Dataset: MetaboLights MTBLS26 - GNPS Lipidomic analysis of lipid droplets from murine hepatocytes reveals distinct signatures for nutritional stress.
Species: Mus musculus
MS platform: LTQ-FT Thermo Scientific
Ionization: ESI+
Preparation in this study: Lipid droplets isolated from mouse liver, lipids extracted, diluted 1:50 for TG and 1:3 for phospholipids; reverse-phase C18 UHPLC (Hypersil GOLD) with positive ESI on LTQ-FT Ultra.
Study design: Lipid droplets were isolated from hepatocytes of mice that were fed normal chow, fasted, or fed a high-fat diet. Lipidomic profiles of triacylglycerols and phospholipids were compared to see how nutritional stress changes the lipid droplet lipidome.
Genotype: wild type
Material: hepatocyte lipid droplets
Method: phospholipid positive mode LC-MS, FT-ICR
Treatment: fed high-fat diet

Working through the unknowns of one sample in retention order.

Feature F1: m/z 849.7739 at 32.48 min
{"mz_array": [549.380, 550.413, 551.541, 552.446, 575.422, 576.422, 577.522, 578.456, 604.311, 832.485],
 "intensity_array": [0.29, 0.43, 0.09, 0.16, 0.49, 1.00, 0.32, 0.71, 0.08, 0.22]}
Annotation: Best ion formula, uncertain: C53H102NO6+. The selected precursor is its M+1 isotope peak.

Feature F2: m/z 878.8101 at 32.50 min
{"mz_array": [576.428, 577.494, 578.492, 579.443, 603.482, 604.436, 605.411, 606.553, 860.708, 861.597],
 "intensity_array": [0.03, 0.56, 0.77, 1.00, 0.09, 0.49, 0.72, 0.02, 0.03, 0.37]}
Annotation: Best ion formula, uncertain: C55H106NO6+. The selected precursor is its M+2 isotope peak.

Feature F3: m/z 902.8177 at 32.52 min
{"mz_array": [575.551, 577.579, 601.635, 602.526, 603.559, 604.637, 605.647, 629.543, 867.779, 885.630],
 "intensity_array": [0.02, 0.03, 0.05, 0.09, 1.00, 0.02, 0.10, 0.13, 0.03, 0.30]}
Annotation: Best ion formula, uncertain: C57H108NO6+.
Fragment ions: 603.559 C36H75O6+

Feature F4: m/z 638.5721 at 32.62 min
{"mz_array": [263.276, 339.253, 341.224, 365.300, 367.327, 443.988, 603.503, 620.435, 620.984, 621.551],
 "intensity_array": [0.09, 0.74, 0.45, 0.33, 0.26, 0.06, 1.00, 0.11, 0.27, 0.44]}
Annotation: Best ion formula, uncertain: C39H76NO5+. This scan alone may not settle the call.

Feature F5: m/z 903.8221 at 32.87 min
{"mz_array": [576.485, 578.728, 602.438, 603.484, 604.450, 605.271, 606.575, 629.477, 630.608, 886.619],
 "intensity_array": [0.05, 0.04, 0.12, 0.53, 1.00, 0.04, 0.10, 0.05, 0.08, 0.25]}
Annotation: Best ion formula, uncertain: C57H108NO6+. The selected precursor is its M+1 isotope peak.

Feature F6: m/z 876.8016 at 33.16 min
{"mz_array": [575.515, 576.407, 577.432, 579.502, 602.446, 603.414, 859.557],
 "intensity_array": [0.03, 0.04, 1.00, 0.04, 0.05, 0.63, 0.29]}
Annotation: Best ion formula, uncertain: C55H106NO6+. This scan alone may not settle the call. Some main peaks are unassigned, so the spectrum may be mixed.

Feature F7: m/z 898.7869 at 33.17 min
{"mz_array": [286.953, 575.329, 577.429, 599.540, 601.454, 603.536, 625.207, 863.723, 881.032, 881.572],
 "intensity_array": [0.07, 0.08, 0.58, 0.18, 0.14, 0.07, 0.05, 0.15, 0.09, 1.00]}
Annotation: Best ion formula, uncertain: C57H104NO6+. Some main peaks are unassigned, so the spectrum may be mixed.

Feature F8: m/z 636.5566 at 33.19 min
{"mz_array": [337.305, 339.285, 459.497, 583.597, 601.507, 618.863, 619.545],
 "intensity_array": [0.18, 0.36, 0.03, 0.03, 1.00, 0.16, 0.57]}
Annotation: Best ion formula, uncertain: C39H74NO5+. Some main peaks are unassigned, so the spectrum may be mixed.

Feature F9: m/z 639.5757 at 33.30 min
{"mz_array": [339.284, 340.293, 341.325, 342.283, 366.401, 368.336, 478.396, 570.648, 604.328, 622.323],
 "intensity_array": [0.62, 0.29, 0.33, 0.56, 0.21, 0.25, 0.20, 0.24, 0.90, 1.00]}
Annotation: Best ion formula, uncertain: C39H76NO5+. The selected precursor is its M+1 isotope peak.

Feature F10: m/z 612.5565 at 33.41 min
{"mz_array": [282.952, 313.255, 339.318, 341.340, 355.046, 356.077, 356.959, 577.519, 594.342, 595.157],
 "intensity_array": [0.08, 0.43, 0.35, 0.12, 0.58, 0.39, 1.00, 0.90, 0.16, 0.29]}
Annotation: Best ion formula, uncertain: C37H74NO5+. Some main peaks are unassigned, so the spectrum may be mixed.

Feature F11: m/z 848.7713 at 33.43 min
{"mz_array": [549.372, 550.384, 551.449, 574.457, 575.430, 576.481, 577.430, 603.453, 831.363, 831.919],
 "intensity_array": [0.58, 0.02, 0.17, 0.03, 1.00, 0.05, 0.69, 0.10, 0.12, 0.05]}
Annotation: Best ion formula, uncertain: C53H102NO6+. This scan alone may not settle the call. Some main peaks are unassigned, so the spectrum may be mixed.

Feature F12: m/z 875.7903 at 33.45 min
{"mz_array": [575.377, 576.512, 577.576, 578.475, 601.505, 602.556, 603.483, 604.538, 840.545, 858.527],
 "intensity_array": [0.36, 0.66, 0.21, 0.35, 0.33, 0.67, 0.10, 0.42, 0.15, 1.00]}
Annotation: Best ion formula, uncertain: C55H104NO6+. The selected precursor is its M+1 isotope peak.

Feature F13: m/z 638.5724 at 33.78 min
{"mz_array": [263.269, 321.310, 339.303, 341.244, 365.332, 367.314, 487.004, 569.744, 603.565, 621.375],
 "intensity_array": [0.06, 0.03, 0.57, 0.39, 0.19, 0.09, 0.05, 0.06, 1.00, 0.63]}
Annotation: Best ion formula, uncertain: C39H76NO5+. This scan alone may not settle the call. Some main peaks are unassigned, so the spectrum may be mixed.

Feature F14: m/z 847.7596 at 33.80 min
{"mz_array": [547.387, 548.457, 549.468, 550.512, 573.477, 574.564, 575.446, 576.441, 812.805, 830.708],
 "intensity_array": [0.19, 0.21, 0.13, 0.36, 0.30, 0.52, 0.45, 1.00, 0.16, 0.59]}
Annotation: Best ion formula, uncertain: C53H100NO6+. The selected precursor is its M+1 isotope peak.

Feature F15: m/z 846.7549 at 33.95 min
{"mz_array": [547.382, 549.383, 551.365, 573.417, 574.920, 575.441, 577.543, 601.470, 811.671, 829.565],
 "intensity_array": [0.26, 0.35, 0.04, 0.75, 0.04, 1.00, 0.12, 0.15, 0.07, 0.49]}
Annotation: Best ion formula, uncertain: C53H100NO6+. This scan alone may not settle the call. Some main peaks are unassigned, so the spectrum may be mixed.

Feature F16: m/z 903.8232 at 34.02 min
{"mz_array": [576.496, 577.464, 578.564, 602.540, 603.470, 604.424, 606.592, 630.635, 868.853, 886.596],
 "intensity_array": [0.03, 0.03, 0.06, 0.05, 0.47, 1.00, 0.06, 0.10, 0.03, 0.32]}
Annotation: Best ion formula, uncertain: C57H108NO6+. The selected precursor is its M+1 isotope peak.

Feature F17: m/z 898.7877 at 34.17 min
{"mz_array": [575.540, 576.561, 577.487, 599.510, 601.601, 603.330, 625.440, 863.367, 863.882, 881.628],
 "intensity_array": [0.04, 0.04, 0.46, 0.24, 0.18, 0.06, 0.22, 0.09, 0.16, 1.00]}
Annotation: Best ion formula, uncertain: C57H104NO6+. Some main peaks are unassigned, so the spectrum may be mixed.

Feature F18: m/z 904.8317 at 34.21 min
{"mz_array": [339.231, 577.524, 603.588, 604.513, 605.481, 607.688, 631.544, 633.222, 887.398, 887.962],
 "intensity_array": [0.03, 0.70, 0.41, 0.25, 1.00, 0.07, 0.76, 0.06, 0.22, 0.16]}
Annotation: Best ion formula, uncertain: C57H110NO6+. Some main peaks are unassigned, so the spectrum may be mixed.

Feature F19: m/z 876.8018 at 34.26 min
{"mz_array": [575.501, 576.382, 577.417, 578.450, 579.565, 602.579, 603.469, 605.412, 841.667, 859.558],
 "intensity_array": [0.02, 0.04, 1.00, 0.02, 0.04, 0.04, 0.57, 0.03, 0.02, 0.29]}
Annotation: Best ion formula, uncertain: C55H106NO6+. Some main peaks are unassigned, so the spectrum may be mixed.

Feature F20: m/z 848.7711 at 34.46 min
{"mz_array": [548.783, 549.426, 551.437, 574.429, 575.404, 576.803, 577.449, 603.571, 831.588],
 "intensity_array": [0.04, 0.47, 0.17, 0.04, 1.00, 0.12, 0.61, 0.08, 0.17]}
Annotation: Best ion formula, uncertain: C53H102NO6+. This scan alone may not settle the call. Some main peaks are unassigned, so the spectrum may be mixed.

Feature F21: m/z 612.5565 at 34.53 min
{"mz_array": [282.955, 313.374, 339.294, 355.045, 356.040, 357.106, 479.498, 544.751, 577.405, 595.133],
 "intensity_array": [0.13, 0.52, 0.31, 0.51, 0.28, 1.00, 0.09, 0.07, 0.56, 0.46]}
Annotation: Best ion formula, uncertain: C37H74NO5+. Some main peaks are unassigned, so the spectrum may be mixed.

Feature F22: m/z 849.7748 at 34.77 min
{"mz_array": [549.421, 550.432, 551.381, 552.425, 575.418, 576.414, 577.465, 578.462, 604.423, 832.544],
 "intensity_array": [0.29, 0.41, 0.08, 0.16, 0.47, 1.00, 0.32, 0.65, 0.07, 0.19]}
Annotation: Best ion formula, uncertain: C53H102NO6+. The selected precursor is its M+1 isotope peak.

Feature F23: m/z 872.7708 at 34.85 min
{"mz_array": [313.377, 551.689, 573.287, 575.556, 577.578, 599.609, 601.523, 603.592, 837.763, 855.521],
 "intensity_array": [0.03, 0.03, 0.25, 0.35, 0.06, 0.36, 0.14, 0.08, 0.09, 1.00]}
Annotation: Best ion formula, uncertain: C55H102NO6+. Some main peaks are unassigned, so the spectrum may be mixed.

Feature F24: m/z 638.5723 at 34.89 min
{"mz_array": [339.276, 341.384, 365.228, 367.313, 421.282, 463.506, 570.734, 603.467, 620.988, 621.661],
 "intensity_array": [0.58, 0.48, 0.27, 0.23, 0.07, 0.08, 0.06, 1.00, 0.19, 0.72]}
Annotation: Best ion formula, uncertain: C39H76NO5+. This scan alone may not settle the call. Some main peaks are unassigned, so the spectrum may be mixed.

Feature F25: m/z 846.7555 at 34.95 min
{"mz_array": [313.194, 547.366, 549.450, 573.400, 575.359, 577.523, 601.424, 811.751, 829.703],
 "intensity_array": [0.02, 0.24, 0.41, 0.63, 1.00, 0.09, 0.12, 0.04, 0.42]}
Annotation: Best ion formula, uncertain: C53H100NO6+. Some main peaks are unassigned, so the spectrum may be mixed.
